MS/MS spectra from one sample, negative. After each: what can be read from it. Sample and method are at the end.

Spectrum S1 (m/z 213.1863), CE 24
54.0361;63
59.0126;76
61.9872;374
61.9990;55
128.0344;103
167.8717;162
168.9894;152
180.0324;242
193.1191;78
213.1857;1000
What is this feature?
Not annotated. The spectrum may be mixed. Retention 12.3 min.

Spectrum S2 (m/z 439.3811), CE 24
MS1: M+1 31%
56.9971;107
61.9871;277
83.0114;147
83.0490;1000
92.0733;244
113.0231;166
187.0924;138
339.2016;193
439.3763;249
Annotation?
No confident match or formula. Retention 12.3 min.

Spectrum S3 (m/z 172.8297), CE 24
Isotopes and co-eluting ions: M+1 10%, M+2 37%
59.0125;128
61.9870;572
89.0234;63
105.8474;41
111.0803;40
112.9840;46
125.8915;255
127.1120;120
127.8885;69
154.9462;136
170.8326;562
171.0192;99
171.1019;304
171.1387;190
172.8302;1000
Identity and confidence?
No confident match or formula. Retention 12.3 min.

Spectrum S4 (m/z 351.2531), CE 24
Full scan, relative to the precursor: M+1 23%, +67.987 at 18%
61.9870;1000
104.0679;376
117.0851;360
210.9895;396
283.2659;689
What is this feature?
Ion formula probably C19H36NaO4-. This ion alone may not settle the call. Some main peaks are unassigned, so the spectrum may be mixed. Retention 12.3 min.

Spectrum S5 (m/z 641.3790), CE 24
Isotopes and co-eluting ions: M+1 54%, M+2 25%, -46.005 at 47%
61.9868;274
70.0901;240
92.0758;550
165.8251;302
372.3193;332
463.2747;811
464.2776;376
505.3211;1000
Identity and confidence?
Candidate ion formulas, none certain: C34H58O9P- (score 0.34, explains 71%). Retention 12.3 min.

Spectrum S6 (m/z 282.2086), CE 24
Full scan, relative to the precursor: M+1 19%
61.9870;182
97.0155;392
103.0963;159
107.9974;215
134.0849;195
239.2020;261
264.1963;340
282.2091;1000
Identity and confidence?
Losses from the precursor: HNCO to 239.2020. Ion formula probably C16H28NO3-. Retention 12.3 min.

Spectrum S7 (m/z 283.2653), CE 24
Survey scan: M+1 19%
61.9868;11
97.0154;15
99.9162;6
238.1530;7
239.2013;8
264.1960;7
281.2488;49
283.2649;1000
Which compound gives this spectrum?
The ion is C18H35O2-. Possibly formed in the source. Retention 12.3 min.

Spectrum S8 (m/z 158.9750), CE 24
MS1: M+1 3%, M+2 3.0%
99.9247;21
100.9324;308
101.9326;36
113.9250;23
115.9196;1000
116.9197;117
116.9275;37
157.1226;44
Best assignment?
Likely inorganic or metal-containing ion. Retention 12.3 min.

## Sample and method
Species: Homo sapiens
Mass spectrometer: Thermo Q Exactive Orbitrap
Study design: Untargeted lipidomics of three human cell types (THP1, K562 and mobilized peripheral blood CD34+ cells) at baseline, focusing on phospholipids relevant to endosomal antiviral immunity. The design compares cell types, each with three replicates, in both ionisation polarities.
Material: cultured cells
Strain: mobilized peripheral blood CD34+ cells
Sample metadata: chromatography: Reversed phase; ACQUITY UPLC HSS T3 (150 x 2.1mm,1.8um); group: mPB-CD34+
Title: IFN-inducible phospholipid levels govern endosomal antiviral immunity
